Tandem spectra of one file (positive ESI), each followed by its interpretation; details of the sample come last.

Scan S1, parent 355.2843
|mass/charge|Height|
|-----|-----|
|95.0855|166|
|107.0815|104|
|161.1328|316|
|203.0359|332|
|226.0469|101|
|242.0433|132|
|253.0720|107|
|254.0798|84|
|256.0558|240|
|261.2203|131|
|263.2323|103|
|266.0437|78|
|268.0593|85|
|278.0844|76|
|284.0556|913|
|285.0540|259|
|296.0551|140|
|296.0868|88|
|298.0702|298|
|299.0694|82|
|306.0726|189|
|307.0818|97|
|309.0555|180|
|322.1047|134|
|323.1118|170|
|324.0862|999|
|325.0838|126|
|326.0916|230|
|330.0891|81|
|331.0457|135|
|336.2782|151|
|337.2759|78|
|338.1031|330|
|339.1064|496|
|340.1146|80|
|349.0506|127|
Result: Best ion formula, uncertain: C21H39O4+. Observed at 6.6 min.

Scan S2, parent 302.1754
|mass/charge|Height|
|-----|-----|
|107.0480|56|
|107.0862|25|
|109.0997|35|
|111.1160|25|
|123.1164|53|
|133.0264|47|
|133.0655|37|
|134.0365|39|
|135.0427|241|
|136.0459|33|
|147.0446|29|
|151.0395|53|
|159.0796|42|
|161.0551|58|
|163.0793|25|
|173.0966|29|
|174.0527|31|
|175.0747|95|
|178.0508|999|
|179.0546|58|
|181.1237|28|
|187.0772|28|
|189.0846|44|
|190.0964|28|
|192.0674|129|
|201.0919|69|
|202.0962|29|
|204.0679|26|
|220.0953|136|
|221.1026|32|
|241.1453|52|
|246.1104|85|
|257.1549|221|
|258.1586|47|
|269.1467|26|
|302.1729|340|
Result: Best ion formula, uncertain: C18H24NO3+. A better scan would help confirm this. Observed at 6.6 min.

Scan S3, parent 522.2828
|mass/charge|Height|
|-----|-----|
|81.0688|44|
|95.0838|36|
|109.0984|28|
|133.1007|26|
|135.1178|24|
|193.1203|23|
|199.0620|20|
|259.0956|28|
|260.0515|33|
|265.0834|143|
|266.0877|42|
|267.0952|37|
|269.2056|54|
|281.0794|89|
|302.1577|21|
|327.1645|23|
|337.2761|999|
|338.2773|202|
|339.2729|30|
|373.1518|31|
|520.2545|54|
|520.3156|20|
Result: Best ion formula, uncertain: C24H45NO9P+. A better scan would help confirm this. Observed at 6.6 min.

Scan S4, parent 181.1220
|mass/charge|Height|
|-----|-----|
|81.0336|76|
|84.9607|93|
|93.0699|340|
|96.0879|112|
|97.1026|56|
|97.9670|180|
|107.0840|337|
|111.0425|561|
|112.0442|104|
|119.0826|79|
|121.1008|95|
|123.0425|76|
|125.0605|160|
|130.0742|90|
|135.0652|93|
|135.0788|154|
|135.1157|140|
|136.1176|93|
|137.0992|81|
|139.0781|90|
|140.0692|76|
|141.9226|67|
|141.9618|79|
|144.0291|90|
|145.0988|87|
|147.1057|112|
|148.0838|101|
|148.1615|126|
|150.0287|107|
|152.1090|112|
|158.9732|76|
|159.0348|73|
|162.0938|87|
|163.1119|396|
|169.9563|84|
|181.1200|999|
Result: Mass differences fit H2O to 163.1119, CH2O2 to 135.1157, C4H8 to 125.0605, C2H4O2 to 121.1008. By mass alone: 163.1119 C11H15O+, 121.1008 C9H13+, 93.0699 C7H9+, 81.0336 C5H5O+. No confident formula. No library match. Observed at 6.7 min.

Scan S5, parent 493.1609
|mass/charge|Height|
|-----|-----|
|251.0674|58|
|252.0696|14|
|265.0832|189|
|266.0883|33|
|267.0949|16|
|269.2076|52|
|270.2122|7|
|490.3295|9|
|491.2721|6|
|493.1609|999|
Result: Ion C29H26NaO6+, likely [M+Na]+ of C29H26O6; structure open. Likely class: Coumarins and derivatives. Confidence 0.81. Observed at 6.7 min.
Assigned peaks: 493.1609: precursor; 265.0832: C15H14NaO3+; 251.0674: C14H12NaO3+

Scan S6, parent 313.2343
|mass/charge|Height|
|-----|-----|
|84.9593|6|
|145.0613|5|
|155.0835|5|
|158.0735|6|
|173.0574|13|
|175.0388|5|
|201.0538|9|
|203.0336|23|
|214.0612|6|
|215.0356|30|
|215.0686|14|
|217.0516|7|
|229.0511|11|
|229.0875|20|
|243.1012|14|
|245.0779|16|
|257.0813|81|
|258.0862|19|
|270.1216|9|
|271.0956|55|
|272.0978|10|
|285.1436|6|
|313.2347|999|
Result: Composition C16H34NaO4+; not identified further. Another ion of the same compound would help confirm this. Observed at 6.7 min.

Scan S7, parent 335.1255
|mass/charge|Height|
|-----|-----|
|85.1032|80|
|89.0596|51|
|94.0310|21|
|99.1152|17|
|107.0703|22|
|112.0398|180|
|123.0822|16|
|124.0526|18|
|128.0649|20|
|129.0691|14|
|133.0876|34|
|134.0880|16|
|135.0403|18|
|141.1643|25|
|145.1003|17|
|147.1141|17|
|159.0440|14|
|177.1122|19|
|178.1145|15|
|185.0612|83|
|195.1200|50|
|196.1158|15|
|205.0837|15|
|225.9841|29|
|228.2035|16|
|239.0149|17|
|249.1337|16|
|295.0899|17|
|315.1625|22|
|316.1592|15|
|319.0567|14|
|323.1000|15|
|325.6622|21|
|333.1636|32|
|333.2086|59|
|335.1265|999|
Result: Best ion formula, uncertain: C19H20NaO4+. Another ion of the same compound would help confirm this. Observed at 6.7 min.

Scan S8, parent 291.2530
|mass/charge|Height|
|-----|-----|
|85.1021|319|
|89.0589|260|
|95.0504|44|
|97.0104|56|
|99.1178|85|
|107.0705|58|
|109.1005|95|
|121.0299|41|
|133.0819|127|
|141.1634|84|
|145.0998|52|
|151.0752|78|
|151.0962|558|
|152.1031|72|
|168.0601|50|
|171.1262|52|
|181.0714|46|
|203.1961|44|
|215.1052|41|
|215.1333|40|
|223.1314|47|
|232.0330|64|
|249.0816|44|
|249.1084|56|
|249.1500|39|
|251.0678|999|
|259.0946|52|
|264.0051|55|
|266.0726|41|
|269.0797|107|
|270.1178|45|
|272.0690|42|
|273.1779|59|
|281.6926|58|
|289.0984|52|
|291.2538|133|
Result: Ion C16H35O4+, likely [M+H]+ of C16H34O4; structure open. Observed at 6.7 min.

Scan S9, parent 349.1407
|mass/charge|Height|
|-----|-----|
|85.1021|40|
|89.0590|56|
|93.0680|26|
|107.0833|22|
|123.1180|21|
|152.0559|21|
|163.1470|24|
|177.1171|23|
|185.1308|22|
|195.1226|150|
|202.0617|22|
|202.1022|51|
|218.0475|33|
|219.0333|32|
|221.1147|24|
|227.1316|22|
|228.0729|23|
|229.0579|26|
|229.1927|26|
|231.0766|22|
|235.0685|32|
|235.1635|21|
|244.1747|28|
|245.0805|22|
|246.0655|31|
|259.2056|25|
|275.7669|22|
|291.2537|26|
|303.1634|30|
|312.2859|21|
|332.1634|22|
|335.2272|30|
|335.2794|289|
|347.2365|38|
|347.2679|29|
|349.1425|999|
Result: Composition C20H22NaO4+; not identified further. Another ion of the same compound would help confirm this. Observed at 6.7 min.

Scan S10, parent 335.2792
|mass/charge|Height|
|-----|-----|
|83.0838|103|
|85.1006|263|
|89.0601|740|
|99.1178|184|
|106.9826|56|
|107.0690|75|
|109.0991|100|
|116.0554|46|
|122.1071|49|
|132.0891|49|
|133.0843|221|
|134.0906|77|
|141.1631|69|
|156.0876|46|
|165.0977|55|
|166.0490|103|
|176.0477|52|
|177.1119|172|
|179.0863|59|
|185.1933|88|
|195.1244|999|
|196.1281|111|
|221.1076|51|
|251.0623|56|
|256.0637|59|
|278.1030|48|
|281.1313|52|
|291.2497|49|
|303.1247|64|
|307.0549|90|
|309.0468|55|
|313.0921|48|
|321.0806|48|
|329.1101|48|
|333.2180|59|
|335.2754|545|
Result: By mass alone: 141.1631 C10H21+, 89.0601 C4H9O2+, 85.1006 C6H13+. Commonly read as 89.0601 (polyethylene glycol unit), though other structures fit. No confident formula. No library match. Observed at 6.8 min.

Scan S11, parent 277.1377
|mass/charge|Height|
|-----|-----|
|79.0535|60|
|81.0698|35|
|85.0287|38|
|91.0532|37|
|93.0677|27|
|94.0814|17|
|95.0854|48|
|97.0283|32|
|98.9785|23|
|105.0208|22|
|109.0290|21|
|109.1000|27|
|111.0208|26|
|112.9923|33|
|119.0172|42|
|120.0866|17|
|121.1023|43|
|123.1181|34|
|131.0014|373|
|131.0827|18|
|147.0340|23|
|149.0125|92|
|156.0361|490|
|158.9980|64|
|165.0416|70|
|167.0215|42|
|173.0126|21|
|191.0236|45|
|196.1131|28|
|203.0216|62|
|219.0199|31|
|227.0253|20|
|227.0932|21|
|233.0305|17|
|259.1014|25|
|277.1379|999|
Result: By mass alone: 97.0283 C5H5O2+, 95.0854 C7H11+, 85.0287 C4H5O2+, 81.0698 C6H9+, 79.0535 C6H7+. No confident formula. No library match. Observed at 6.8 min.

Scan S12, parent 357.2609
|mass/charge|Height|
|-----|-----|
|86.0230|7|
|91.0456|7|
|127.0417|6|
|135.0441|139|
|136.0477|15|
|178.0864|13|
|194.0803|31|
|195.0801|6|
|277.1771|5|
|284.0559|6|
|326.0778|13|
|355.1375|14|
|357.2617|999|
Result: Composition C18H38NaO5+; not identified further. Another ion of the same compound would help confirm this. Observed at 6.9 min.

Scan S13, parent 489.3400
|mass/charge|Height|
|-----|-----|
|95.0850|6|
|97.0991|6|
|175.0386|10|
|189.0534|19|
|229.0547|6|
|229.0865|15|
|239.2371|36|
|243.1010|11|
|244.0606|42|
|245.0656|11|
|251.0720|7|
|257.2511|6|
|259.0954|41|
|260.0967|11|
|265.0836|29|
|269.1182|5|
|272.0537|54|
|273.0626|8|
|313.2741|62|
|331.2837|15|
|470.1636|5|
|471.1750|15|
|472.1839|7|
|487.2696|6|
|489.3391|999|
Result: Best ion formula, uncertain: C24H50NaO8+. Another ion of the same compound would help confirm this. Observed at 6.9 min.

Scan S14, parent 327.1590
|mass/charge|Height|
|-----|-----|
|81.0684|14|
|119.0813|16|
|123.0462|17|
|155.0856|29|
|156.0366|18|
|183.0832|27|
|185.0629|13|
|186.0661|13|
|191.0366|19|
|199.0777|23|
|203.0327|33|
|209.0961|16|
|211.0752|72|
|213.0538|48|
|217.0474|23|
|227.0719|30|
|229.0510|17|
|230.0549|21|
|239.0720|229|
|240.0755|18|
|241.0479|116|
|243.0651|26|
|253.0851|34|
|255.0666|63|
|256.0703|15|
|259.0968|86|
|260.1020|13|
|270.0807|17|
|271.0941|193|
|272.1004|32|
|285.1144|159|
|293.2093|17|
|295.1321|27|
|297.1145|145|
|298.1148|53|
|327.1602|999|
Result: Composition C20H23O4+; not identified further. A better scan would help confirm this. Observed at 6.9 min.

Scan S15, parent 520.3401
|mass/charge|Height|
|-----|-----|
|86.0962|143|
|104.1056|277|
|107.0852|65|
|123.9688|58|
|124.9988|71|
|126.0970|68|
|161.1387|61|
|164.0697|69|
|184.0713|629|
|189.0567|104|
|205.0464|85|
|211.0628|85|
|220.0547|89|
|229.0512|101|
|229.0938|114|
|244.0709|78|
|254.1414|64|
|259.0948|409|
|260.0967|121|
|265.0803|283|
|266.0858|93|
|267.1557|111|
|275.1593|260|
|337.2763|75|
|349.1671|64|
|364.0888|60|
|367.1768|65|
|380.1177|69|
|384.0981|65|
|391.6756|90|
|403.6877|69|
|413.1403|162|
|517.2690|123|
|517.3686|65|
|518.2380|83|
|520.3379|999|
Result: Best ion formula, uncertain: C26H51NO7P+. Observed at 7.0 min.

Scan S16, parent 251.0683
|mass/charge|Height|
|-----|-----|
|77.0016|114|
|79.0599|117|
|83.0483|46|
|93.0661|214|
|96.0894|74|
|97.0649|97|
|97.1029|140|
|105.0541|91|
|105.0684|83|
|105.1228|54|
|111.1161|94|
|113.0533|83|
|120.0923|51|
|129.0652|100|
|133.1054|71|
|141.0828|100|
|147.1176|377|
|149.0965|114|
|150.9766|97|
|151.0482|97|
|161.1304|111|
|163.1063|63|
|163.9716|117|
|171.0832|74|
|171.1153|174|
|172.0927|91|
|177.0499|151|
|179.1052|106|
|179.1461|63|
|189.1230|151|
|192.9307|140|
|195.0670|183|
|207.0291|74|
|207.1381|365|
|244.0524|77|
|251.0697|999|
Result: By mass alone: 129.0652 C5H9N2O2+, 111.1161 C8H15+, 105.0541 C4H9O3+, 97.0649 C6H9O+. No confident formula. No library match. Observed at 7.0 min.

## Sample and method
Sample origin: Citrus sinensis
Acquired on: maXis 4G
Preparation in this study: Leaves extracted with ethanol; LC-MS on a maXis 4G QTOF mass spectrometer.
Material: leaf
Extract: ethanol
Method: maXis 4G LC-MS
Title: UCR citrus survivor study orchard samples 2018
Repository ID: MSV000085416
